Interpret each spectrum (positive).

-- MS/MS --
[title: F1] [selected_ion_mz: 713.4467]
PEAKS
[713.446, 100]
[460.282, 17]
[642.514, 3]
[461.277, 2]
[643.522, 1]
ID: Likely formula C37H62N4O8 ([M+Na]+, ion C37H62N4NaO8+). This scan alone may not settle the call. Estimated probability 0.71. Retention time: 662 s.
Candidates for C37H62N4O8 [M+Na]+, with the chance of each: Veraguamide G, C=CCCCC1OC(=O)C(C(C)C)N(C)C(=O)C2CCCN2C(=O)C(C(C)CC)OC(=O)C(C(C)C)N(C)C(=O)C(C(C)C)N=C(O)C1C, p=0.42 | other, p=0.58

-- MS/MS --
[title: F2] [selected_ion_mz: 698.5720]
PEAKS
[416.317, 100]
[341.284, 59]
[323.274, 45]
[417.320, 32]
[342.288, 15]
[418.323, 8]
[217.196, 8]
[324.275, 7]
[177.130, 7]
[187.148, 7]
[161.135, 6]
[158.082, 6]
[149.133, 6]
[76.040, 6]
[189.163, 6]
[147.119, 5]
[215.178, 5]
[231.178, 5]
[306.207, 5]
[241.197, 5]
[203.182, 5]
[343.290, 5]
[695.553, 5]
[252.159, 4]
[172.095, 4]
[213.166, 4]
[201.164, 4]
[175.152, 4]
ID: [M+H]+ of C44H75NO5; a weak lead is CCCCCCCCC=CCCCCCCCC(=O)OC1CCC2(C)C(CCC3C2CCC2(C)C(C(C)CCC(=O)NCC(=O)O)CCC32)C1 or something close to it. Class: Steroids and steroid derivatives. Estimated probability 0.63. Retention time: 661 s.
Candidates for C44H75NO5 [M+H]+, with the chance of each: CCCCCCCCC=CCCCCCCCC(=O)OC1CCC2(C)C(CCC3C2CCC2(C)C(C(C)CCC(=O)NCC(=O)O)CCC32)C1, p=0.63 | other, p=0.37
Peak formulas, by exact mass: 416.317 = C26H42NO3+ | 341.284 = C24H37O+ | 323.274 = C24H35+ | 306.207 = C18H28NO3+ | 241.197 = C18H25+ | 217.196 = C16H25+ | 213.166 = C16H21+ | 203.182 = C15H23+ | 187.148 = C14H19+ | 177.130 = C12H17O+ | 158.082 = C7H12NO3+ | 149.133 = C11H17+ | 76.040 = C2H6NO2+

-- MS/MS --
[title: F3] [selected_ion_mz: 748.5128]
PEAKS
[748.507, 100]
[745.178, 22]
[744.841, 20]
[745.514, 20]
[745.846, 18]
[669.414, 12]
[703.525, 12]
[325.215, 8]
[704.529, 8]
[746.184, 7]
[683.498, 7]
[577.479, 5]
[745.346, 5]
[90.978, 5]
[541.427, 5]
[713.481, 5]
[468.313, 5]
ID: Mass differences fit H2O + NH3 to 713.481, CO2 to 704.529. No confident formula. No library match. Retention time: 678 s.

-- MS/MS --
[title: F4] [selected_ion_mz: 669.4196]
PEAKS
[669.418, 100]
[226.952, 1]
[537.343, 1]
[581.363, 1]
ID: The ion is C34H62NaO11+. This ion alone may not settle the call. Retention time: 718 s.

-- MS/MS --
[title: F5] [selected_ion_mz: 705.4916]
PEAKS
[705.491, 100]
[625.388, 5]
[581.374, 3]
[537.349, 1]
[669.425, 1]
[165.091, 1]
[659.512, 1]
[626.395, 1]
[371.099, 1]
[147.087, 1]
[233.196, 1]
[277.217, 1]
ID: Ion formula probably C36H69N2O11+. This ion alone may not settle the call. Retention time: 715 s.

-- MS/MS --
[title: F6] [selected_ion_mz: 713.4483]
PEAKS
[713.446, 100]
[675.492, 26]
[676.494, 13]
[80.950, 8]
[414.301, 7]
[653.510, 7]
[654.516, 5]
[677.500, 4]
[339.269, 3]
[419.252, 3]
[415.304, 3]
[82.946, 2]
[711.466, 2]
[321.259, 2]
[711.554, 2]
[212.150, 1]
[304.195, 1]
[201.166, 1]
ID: Ion formula probably C37H62N4NaO8+. This scan alone may not settle the call. Retention time: 647 s.

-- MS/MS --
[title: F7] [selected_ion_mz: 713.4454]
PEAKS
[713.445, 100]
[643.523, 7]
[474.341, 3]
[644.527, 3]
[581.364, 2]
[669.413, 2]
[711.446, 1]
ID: Ion formula probably C36H66NaO12+. This ion alone may not settle the call. Retention time: 706 s.

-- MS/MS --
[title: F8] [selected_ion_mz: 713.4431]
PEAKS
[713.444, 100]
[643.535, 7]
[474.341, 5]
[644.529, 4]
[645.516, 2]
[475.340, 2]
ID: Ion formula probably C36H66NaO12+. This ion alone may not settle the call. Retention time: 695 s.

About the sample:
Organism or sample type: Homo sapiens
Instrument: maXis
Preparation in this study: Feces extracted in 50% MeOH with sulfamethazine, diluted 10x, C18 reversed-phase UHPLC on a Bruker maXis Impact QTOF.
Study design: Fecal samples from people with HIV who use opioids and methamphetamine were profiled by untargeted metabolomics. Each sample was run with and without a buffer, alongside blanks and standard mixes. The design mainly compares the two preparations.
Material: feces
Clinical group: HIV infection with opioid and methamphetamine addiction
Extract: 50% methanol
Method: C18 RP-UHPLC, Bruker maXis Impact
Treatment: with buffer
Title: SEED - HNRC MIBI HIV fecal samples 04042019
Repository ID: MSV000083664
